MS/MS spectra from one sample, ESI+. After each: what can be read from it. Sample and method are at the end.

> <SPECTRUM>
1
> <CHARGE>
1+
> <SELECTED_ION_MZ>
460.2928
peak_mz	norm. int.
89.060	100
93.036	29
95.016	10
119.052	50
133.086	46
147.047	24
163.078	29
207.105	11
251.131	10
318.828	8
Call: By mass alone: 133.086 C6H13O3+, 89.060 C4H9O2+. Possible markers: 133.086 (polyethylene glycol unit), 89.060 (polyethylene glycol unit). Formula: undetermined. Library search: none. tR 3.9 min.

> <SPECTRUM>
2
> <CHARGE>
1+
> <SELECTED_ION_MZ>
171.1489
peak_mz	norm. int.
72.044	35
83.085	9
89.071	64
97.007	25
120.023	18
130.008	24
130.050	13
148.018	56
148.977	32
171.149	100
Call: Ion C9H19N2O+, likely [M+H]+ of C9H18N2O; structure open. tR 3.8 min.

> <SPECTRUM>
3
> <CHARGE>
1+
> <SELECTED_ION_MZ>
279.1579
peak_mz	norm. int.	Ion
57.070	11	C4H9+
80.948	24
90.976	11
105.070	5	C8H9+
109.065	5	C7H9O+
117.070	4	C9H9+
149.023	100	C8H5O3+
204.043	16
219.057	11
279.160	8	C16H23O4+ (precursor)
Call: Ion C16H23O4+, likely [M+H]+ of C16H22O4; structure open. Likely class: Benzene and substituted derivatives. This scan alone may not settle the call. Confidence 0.86. tR 4.0 min.
Candidates for C16H22O4 [M+H]+, with the chance of each: Dibutyl phthalate, CCCCOC(=O)c1ccccc1C(=O)OCCCC: 0.10; Diisobutyl phthalate, CC(C)COC(=O)c1ccccc1C(=O)OCC(C)C: 0.04; O=C1CCC2(CC1)OOC1(O2)C2CC3CC(C2)CC1C3: 0.03; MEHP, CCCCC(CC)COC(=O)c1ccccc1C(=O)O: 0.03; none of these: 0.80

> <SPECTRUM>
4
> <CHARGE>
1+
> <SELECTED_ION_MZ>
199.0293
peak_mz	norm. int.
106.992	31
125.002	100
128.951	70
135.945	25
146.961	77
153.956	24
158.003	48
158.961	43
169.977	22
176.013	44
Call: Likely inorganic or metal-containing ion. Confidence 0.80. tR 4.0 min.

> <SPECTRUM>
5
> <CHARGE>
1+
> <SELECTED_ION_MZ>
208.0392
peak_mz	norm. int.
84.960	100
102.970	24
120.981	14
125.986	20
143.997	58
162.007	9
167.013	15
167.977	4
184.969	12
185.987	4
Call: Likely calcium adduct ion: CaC7H10N3O2+. Confidence 0.63. tR 3.8 min.

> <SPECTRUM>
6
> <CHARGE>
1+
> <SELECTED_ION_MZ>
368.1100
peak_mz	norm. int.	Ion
59.049	2
350.099	56	C18H17NNaO5+ (loss of H2O)
368.110	100	C18H19NNaO6+ (precursor)
Call: Ion formula probably C18H19NNaO6+. This scan alone may not settle the call. Confidence 0.79. tR 3.9 min.

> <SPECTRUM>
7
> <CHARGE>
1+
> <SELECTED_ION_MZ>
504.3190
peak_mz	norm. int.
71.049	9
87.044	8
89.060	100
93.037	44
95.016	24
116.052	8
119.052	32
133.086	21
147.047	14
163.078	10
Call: By mass alone: 133.086 C6H13O3+, 89.060 C4H9O2+, 87.044 C4H7O2+, 71.049 C4H7O+. Possible markers: 133.086 (polyethylene glycol unit), 89.060 (polyethylene glycol unit). Formula: undetermined. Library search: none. tR 4.0 min.

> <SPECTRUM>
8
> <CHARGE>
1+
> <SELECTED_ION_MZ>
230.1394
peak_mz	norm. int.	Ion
67.054	2	C5H7+
69.070	2	C5H9+
81.070	4	C6H9+
83.085	4	C6H11+
99.044	2
109.101	2	C8H13+
124.087	5	C6H10N3+
189.112	2	C10H13N4+ (loss of C2H3N)
212.164	2
230.140	100	C12H16N5+ (precursor)
Call: Ion formula probably C12H16N5+. This spectrum alone may not be enough to confirm it. Confidence 0.69. tR 4.0 min.

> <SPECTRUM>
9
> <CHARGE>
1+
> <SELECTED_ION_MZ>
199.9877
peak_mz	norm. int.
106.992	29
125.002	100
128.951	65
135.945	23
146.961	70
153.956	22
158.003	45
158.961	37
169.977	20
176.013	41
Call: Likely iron adduct ion: FeC5H8N2O3+. Confidence 0.95. tR 4.0 min.

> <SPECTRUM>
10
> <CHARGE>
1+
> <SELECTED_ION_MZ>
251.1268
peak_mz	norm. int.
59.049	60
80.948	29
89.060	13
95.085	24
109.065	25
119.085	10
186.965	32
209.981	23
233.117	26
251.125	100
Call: Losses from the precursor: H2O to 233.117, C5H8O4 to 119.085. By mass alone: 119.085 C9H11+, 109.065 C7H9O+, 95.085 C7H11+, 89.060 C4H9O2+, 59.049 C3H7O+. Possible markers: 89.060 (polyethylene glycol unit). Formula: undetermined. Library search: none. tR 3.8 min.

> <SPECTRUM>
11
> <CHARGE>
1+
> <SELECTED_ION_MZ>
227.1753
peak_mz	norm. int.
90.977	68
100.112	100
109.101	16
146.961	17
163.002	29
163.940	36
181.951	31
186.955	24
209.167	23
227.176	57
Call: Ion formula probably C12H23N2O2+. Some main peaks are unassigned, so the spectrum may be mixed. tR 3.9 min.

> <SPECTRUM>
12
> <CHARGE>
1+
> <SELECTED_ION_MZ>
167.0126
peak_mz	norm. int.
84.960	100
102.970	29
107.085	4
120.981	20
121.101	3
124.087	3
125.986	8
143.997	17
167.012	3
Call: Likely inorganic or metal-containing ion. Confidence 0.80. tR 3.8 min.

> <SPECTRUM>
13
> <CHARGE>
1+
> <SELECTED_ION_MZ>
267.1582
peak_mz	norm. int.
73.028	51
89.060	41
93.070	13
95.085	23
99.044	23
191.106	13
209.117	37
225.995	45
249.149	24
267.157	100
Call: Losses from the precursor: H2O to 249.149. By mass alone: 99.044 C5H7O2+, 95.085 C7H11+, 93.070 C7H9+, 89.060 C4H9O2+, 73.028 C3H5O2+. Possible markers: 89.060 (polyethylene glycol unit). Formula: undetermined. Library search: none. tR 3.8 min.

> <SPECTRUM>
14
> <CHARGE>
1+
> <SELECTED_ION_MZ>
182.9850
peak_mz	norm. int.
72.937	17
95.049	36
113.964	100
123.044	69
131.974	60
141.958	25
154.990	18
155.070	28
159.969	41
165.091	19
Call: Likely iron adduct ion: FeC5H7N2O2+. Confidence 0.88. tR 4.0 min.

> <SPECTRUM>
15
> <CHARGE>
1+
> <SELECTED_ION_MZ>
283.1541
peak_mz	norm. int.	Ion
89.060	100	C4H9O2+
99.044	20	C5H7O2+
109.101	7	C8H13+
133.086	40	C6H13O3+
137.096	7	C9H13O+
205.122	7	C13H17O2+ (loss of C2H6O3)
239.149	13
247.134	7
265.142	12	C15H21O4+ (loss of H2O)
283.152	31	C15H23O5+ (precursor)
Call: Ion formula probably C15H23O5+. This scan alone may not settle the call. Confidence 0.89. tR 3.8 min.

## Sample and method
Mass spectrometer: Q Exactive
Method: C18 positive ESI Q Exactive Plus
Run type: blank
Title: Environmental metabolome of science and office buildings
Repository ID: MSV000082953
